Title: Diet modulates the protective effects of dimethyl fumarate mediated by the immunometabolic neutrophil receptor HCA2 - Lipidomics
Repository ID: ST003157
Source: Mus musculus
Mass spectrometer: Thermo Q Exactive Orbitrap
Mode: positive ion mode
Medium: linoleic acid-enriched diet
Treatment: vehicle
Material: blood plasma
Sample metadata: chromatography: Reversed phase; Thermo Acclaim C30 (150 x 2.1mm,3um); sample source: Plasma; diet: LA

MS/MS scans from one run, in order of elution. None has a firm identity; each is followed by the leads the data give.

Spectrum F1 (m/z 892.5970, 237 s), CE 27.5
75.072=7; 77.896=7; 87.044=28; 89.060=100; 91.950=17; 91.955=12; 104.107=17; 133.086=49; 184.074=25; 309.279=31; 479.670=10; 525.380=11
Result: By mass alone: 104.107 C5H14NO+, 89.060 C4H9O2+, 87.044 C4H7O2+. Commonly read as 104.107 (choline), 89.060 (polyethylene glycol unit), though other structures fit. No confident formula. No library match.

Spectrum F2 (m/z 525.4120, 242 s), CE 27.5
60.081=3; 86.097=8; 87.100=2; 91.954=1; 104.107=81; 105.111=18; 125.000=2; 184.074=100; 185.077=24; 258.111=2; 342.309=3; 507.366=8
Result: By mass alone: 104.107 C5H14NO+, 86.097 C5H12N+. Commonly read as 104.107 (choline), though other structures fit. No confident formula. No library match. The spectrum may be mixed.

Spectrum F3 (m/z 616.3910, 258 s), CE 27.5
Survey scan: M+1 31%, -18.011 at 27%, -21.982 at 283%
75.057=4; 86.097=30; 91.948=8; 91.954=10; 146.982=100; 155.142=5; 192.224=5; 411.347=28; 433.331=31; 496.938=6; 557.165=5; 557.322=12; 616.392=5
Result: Neutral losses: C3H9N to 557.322. Main product ions: 557.322 C27H51NaO8P+, 155.142 C10H19O+, 146.982 C2H5NaO4P+, 86.097 C5H12N+. C30H60NNaO8P+; most likely C30H60NO8P as [M+Na]+. No structure assigned.
